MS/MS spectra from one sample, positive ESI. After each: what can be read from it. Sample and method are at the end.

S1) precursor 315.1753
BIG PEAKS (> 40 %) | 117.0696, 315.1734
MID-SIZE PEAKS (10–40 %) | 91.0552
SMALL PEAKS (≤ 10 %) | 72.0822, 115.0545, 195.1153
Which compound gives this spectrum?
Tentative composition C23H23O+. RT 89 s.
Assigned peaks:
- 315.1734: C23H23O+ (precursor)
- 117.0696: C9H9+ (C14H14O lost)
- 115.0545: C9H7+
- 91.0552: C7H7+

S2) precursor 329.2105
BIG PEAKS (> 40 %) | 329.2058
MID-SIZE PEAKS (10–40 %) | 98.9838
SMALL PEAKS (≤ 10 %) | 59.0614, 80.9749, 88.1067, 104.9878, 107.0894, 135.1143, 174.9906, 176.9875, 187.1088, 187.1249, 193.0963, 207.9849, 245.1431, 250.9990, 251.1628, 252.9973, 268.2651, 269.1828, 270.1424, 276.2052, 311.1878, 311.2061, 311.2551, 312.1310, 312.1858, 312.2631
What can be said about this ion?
Precursor loses NH3 to 312.1858. By mass alone: 59.0614 C2H7N2+. No formula scored well. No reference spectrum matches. RT 79 s.

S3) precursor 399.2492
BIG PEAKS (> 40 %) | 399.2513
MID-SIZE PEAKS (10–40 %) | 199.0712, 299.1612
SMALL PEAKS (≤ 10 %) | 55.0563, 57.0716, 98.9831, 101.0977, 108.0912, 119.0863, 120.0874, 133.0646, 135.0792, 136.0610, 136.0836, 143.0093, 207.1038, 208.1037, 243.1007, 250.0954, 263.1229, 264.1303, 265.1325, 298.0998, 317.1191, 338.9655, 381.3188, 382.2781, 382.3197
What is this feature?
Tentatively Tri(butoxyethyl)phosphate, CCCCOCCOP(=O)(OCCOCCCC)OCCOCCCC (C18H39O7P, [M+H]+). This scan alone may not settle the call. RT 69 s.
Assigned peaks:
- 399.2513: C18H40O7P+ (precursor)
- 299.1612: C12H28O6P+ (C6H12O lost)
- 243.1007: C8H20O6P+ (C10H20O lost)
- 143.0093: C2H8O5P+
- 133.0646: C9H9O+
- 119.0863: C9H11+
Candidates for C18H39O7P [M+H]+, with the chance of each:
- Tri(butoxyethyl)phosphate, CCCCOCCOP(=O)(OCCOCCCC)OCCOCCCC (0.60)
- other (0.40)

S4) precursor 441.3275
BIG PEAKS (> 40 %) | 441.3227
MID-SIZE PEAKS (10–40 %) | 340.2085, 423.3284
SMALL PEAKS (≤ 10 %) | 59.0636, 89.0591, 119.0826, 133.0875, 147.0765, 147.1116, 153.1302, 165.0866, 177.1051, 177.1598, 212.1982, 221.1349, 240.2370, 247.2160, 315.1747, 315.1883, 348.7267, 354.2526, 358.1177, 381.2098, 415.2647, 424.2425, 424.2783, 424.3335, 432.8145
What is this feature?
By mass alone: 89.0591 C4H9O2+. No formula scored well. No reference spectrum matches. RT 87 s.

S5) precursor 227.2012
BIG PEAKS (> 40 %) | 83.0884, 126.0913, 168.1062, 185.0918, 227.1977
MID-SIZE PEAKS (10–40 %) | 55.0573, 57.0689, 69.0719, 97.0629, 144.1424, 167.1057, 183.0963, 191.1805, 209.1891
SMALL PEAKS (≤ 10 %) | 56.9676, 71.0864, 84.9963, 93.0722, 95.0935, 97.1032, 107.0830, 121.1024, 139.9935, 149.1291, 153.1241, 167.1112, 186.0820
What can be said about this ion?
Precursor loses 2 H2O to 191.1805. By mass alone: 71.0864 C5H11+, 57.0689 C4H9+. No formula scored well. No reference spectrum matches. RT 86 s.

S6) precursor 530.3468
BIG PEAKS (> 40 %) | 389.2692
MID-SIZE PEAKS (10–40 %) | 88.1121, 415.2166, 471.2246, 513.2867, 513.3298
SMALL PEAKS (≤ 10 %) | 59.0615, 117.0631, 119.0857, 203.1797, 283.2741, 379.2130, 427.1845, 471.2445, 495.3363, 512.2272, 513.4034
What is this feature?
By mass alone: 119.0857 C9H11+, 88.1121 C5H14N+, 59.0615 C2H7N2+. No formula scored well. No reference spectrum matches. RT 80 s.

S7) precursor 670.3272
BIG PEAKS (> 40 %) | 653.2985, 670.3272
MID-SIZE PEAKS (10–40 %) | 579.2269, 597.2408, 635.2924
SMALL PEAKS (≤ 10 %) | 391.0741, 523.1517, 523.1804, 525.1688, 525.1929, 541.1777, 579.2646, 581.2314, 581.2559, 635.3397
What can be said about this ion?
Precursor loses H2O + NH3 to 635.2924. No formula scored well. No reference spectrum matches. RT 78 s.

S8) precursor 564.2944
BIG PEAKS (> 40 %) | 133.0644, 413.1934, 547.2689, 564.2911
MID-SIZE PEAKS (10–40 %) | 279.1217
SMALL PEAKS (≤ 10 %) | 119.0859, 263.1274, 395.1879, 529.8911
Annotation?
Likely formula C33H38O7 ([M+NH4]+, ion C33H42NO7+). RT 75 s.
Assigned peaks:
- 564.2911: C33H42NO7+ (precursor)
- 547.2689: C33H39O7+ (NH3 lost)
- 413.1934: C24H29O6+ (C9H13NO lost)
- 395.1879: C24H27O5+ (C9H15NO2 lost)
- 279.1217: C15H19O5+
- 133.0644: C9H9O+
- 119.0859: C9H11+

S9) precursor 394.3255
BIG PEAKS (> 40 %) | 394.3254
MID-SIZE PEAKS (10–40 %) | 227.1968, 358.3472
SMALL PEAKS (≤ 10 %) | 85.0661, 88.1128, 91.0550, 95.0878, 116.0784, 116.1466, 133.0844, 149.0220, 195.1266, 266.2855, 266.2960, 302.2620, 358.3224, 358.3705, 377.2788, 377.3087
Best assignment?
By mass alone: 91.0550 C7H7+, 88.1128 C5H14N+. No formula scored well. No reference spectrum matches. RT 79 s.

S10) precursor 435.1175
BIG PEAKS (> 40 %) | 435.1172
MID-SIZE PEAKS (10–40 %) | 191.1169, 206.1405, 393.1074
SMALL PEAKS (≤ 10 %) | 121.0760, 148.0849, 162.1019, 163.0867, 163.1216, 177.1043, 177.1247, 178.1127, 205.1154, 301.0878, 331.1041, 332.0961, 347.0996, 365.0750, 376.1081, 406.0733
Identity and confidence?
Likely CCN(CC)c1ccc(N=Nc2c(Cl)cc([N+](=O)[O-])cc2[N+](=O)[O-])c(NC(C)=O)c1 (C18H19ClN6O5, [M+H]+). RT 79 s.
Assigned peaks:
- 435.1172: C18H20ClN6O5+ (precursor)
- 393.1074: C16H18ClN6O4+ (C2H2O lost)
- 365.0750: C14H14ClN6O4+ (C4H6O lost)
- 206.1405: C10H16N5+
- 163.0867: C9H11N2O+
- 162.1019: C9H12N3+
Candidates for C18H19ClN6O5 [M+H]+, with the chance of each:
- CCN(CC)c1ccc(N=Nc2c(Cl)cc([N+](=O)[O-])cc2[N+](=O)[O-])c(NC(C)=O)c1 (0.77)
- other (0.23)

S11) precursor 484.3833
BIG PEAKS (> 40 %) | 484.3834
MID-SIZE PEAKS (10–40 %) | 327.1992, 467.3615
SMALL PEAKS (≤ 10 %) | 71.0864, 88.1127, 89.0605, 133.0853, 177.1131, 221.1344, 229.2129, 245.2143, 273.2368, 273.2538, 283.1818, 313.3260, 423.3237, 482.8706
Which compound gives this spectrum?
Tentative composition C24H54NO8+. This scan alone may not settle the call. RT 67 s.

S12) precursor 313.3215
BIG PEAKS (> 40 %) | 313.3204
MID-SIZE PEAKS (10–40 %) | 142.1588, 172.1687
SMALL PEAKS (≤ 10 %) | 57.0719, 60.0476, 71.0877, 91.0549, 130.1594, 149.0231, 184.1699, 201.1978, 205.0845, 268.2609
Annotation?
Likely formula C19H40N2O ([M+H]+, ion C19H41N2O+). Class: Carboxylic acids and derivatives. RT 71 s.
Assigned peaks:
- 313.3204: C19H41N2O+ (precursor)
- 184.1699: C11H22NO+ (C8H19N lost)
- 172.1687: C10H22NO+ (C9H19N lost)
- 142.1588: C9H20N+ (C10H21NO lost)
- 91.0549: C7H7+

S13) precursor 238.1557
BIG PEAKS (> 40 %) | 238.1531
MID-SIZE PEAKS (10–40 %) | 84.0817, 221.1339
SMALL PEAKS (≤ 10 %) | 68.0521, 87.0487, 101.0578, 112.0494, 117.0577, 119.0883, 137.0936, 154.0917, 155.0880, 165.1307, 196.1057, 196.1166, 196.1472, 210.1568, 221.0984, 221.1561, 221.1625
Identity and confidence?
By mass alone: 112.0494 C4H6N3O+, 84.0817 C5H10N+. No formula scored well. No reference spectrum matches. RT 71 s.

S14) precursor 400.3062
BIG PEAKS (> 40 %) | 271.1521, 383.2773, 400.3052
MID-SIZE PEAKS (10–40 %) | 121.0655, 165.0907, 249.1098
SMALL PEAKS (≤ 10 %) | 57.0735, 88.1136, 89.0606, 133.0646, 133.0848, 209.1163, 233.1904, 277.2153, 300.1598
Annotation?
Tentatively Triton X-45(n=4), CC(C)(C)CC(C)(C)c1ccc(OCCOCCOCCOCCO)cc1 (C22H38O5, [M+NH4]+). RT 77 s.
Assigned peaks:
- 400.3052: C22H42NO5+ (precursor)
- 383.2773: C22H39O5+ (NH3 lost)
- 271.1521: C14H23O5+ (C8H19N lost)
- 209.1163: C12H17O3+ (C10H25NO2 lost)
- 165.0907: C10H13O2+
- 133.0646: C9H9O+
- 121.0655: C8H9O+
Candidates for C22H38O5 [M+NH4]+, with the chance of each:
- Triton X-45(n=4), CC(C)(C)CC(C)(C)c1ccc(OCCOCCOCCOCCO)cc1 (0.69)
- CCCCCC(C)(C)c1ccc(OCCOCCOCCOCCO)cc1 (0.03)
- other (0.28)

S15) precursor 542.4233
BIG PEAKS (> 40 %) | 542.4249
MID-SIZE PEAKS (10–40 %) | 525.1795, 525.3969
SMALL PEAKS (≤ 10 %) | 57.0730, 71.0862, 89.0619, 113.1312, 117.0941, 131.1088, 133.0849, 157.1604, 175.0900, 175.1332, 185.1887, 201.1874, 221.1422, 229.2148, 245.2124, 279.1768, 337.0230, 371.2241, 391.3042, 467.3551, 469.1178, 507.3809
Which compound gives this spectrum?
Likely formula C27H56O9 ([M+NH4]+, ion C27H60NO9+). RT 70 s.

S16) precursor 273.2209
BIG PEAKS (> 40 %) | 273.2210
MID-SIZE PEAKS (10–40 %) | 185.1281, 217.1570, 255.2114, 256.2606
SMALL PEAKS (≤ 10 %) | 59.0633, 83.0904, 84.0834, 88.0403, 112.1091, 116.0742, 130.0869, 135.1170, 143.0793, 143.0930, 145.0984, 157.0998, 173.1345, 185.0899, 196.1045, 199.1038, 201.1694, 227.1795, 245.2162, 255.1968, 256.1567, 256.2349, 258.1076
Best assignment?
Ion formula C19H29O+; adduct and structure open. RT 86 s.

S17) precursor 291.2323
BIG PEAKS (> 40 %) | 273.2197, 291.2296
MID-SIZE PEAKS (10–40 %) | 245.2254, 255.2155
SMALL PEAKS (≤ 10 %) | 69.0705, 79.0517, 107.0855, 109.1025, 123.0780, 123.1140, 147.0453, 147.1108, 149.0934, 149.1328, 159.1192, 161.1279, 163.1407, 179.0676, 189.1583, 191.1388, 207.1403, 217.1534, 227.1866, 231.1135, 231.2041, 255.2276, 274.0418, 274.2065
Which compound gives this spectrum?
Ion formula C19H31O2+; adduct and structure open. RT 89 s.

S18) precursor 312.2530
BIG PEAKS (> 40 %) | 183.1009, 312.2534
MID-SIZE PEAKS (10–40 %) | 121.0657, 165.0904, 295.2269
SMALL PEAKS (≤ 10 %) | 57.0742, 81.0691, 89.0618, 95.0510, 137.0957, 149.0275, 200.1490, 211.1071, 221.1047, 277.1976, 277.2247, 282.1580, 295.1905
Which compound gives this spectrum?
Ion formula C18H34NO3+; adduct and structure open. This scan alone may not settle the call. RT 76 s.
Assigned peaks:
- 312.2534: C18H34NO3+ (precursor)
- 295.2269: C18H31O3+ (NH3 lost)
- 183.1009: C10H15O3+ (C8H19N lost)
- 165.0904: C10H13O2+ (C8H21NO lost)
- 137.0957: C9H13O+ (C9H21NO2 lost)
- 121.0657: C8H9O+ (C10H25NO2 lost)

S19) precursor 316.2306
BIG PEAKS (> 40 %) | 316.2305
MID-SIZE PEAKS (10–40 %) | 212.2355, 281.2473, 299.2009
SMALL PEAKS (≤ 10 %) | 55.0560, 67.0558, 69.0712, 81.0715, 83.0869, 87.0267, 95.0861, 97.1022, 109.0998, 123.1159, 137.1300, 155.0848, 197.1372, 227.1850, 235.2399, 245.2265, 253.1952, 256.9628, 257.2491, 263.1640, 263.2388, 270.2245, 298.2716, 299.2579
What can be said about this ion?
Precursor loses CH2O2 to 270.2245. By mass alone: 97.1022 C7H13+, 95.0861 C7H11+. No formula scored well. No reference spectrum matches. RT 74 s.

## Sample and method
Species: Homo sapiens
Treatment: oleic acid 200 uM
Medium: delipidated serum DMEM
Strain: HuH-7 Lok
Material: cultured hepatoma cells
Genotype: PPP1R3B knockdown (shRNA 2640)
Time: 24 h
Method: positive mode QTOF lipidomics
Title: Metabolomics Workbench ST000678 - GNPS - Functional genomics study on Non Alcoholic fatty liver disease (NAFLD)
